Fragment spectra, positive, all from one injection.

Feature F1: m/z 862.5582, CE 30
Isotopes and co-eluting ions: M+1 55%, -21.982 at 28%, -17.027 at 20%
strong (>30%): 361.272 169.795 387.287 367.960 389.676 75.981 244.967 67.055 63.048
Ion formula probably C48H81NO10P+. Observed at 2.6 min.

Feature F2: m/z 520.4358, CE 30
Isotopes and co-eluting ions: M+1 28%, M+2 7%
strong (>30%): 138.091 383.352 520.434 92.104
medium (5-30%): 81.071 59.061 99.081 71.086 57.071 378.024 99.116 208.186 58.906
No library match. No formula scored well. Observed at 2.6 min.

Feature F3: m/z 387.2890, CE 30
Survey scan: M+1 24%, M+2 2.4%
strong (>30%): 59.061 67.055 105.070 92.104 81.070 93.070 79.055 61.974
Ion formula probably C25H39O3+. Observed at 2.6 min.

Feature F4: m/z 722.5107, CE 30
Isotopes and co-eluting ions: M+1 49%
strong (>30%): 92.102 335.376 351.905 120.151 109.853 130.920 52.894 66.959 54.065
Ion formula probably C41H73NO7P+. A better scan would help confirm this. Some main peaks are unassigned, so the spectrum may be mixed. Observed at 2.6 min.

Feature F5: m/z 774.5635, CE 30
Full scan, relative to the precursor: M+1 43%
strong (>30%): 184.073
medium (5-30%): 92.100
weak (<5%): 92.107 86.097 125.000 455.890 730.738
Fragment formulas: 184.073 C5H15NO4P+, 86.097 C5H12N+. Likely the lipid PC 34:2;O (C42H80NO9P, [M+H]+). Observed at 2.6 min.

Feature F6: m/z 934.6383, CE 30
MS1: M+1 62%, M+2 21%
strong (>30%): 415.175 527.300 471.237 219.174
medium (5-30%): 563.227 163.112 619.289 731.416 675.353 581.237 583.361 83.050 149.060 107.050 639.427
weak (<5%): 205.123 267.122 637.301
Peaks explained: 527.300 C31H43O7+, 471.237 C27H35O7+, 415.175 C23H27O7+, 219.174 C15H23O+, 163.112 C11H15O+, 83.050 C5H7O+. [M+NH4]+ of C56H84O10, probably CC(C)(C)c1cc(CCC(=O)OCC(CO)(COC(=O)CCc2cc(C(C)(C)C)c(O)c(C(C)(C)C)c2)COC(=O)CCc2cc(C(C)(C)C)c(O)c(C(C)(C)C)c2)cc(C(C)(C)C)c1O. Observed at 2.7 min.
Possible structures for C56H84O10 [M+NH4]+ (probability): CC(C)(C)c1cc(CCC(=O)OCC(CO)(COC(=O)CCc2cc(C(C)(C)C)c(O)c(C(C)(C)C)c2)COC(=O)CCc2cc(C(C)(C)C)c(O)c(C(C)(C)C)c2)cc(C(C)(C)C)c1O 0.74; not listed 0.26

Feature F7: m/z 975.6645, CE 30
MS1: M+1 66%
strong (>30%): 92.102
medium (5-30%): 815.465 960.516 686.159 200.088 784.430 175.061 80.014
Ion formula probably C58H91N2O10+. Another ion of the same compound would help confirm this. Some main peaks are unassigned, so the spectrum may be mixed. Observed at 2.7 min.

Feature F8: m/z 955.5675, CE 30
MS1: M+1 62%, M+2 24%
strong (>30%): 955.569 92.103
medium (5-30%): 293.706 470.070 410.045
Ion formula probably C56H84KO10+. Another ion of the same compound would help confirm this. Observed at 2.7 min.

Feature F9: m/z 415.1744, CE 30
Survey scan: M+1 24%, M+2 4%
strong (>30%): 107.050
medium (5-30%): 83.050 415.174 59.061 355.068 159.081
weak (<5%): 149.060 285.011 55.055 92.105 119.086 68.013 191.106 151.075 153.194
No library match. No formula scored well. Observed at 2.7 min.

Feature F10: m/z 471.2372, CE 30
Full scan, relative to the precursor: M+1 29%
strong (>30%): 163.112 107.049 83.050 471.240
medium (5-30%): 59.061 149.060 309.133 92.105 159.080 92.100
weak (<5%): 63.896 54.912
C27H35O7+; most likely C27H34O7 as [M+H]+. No structure assigned. A better scan would help confirm this. Observed at 2.7 min.
Possible structures for C27H34O7 [M+H]+ (probability): CC(C)(C)c1cc(CCC(=O)OCC2(COC(=O)CCc3ccc(O)cc3)COC2)ccc1O (in silico) 0.16; not listed 0.84

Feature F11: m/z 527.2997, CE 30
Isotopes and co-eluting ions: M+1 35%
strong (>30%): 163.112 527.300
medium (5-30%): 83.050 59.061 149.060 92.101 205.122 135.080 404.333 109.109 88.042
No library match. No formula scored well. Observed at 2.7 min.

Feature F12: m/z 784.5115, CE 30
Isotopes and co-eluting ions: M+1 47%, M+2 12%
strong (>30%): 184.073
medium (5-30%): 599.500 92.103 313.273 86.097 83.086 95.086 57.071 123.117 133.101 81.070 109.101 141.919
C42H75NO10P+; most likely C42H74NO10P as [M+H]+. No structure assigned. Likely class: Glycerophospholipids. Observed at 2.7 min.

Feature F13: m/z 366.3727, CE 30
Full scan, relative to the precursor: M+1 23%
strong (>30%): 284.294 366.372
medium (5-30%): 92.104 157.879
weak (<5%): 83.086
Composition C24H48NO+; not identified further. A better scan would help confirm this. Observed at 2.7 min.

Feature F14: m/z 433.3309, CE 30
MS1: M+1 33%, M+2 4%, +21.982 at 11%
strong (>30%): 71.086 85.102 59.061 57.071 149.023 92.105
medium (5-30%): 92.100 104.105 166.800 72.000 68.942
Assigned ions: 149.023 C8H5O3+, 85.102 C6H13+, 71.086 C5H11+, 57.071 C4H9+. Tentatively CCCCCCCCCCOC(=O)c1ccccc1C(=O)OCCC(C)CC(C)(C)C or a related isomer (C27H44O4, [M+H]+). Likely class: Benzene and substituted derivatives. Observed at 2.7 min.

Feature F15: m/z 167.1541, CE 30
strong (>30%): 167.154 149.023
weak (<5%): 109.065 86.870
Ion formula probably C10H19N2+. The spectrum may be mixed. Observed at 2.7 min.

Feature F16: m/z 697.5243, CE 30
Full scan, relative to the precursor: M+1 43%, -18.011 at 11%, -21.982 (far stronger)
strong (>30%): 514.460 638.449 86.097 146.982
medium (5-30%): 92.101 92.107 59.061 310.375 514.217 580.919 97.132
Lipid SM 32:1;O2 (C37H75N2O6P, [M+Na]+); chains and positions are not fixed. A better scan would help confirm this. Observed at 2.7 min.

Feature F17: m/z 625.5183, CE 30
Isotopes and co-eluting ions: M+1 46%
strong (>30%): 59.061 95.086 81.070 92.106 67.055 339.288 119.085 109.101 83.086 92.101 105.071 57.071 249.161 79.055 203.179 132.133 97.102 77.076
Composition C41H69O4+; not identified further. Likely class: Glycerolipids. A better scan would help confirm this. Observed at 2.7 min.

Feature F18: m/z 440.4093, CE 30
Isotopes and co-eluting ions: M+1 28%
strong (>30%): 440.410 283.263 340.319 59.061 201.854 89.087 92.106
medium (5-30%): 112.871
Ion formula probably C27H54NO3+. Observed at 2.7 min.

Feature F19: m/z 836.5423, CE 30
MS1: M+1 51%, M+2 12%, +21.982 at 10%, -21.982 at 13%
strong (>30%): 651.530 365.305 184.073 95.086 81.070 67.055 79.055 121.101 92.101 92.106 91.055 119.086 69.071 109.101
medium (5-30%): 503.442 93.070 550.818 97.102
Fragments: 365.305 C23H41O3+, 184.073 C5H15NO4P+, 95.086 C7H11+. C46H79NO10P+; most likely C46H78NO10P as [M+H]+. No structure assigned. Likely class: Glycerophospholipids. Observed at 2.7 min.

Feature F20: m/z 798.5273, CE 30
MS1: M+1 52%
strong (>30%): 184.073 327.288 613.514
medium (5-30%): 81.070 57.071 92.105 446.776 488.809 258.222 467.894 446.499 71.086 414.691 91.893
Likely the lipid PS 37:4 (C43H76NO10P, [M+H]+). Observed at 2.7 min.

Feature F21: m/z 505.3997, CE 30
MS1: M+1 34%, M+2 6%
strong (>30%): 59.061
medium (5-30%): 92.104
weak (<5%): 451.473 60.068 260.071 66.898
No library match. Tentative formulas, best first: C30H53N2O4+ (63% of fragment height). Observed at 2.8 min.

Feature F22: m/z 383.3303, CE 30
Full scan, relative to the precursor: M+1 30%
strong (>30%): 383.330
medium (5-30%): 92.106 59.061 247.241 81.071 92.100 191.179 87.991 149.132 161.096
Ion formula probably C27H43O+. A better scan would help confirm this. Observed at 2.8 min.

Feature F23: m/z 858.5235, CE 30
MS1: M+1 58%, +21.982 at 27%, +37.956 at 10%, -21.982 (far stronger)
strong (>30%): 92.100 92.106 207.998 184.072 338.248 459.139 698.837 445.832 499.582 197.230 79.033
Ion formula probably C46H78NNaO10P+. Another ion of the same compound would help confirm this. Some main peaks are unassigned, so the spectrum may be mixed. Observed at 2.8 min.

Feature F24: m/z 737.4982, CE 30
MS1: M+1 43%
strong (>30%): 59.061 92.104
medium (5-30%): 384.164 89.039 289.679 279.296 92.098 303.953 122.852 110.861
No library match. No formula scored well. Observed at 2.8 min.

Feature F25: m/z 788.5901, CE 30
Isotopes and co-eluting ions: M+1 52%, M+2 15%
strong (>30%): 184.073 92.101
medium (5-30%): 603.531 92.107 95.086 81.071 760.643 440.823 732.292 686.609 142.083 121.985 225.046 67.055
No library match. No formula scored well. Observed at 2.8 min.

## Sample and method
Source: Homo sapiens
Acquired on: Thermo Q Exactive Orbitrap
Material: cultured CD34+-derived reticulocytes
Extract: MeOH:MeCN:H2O (5:3:2)
Method: lipidomics, positive mode
Dataset: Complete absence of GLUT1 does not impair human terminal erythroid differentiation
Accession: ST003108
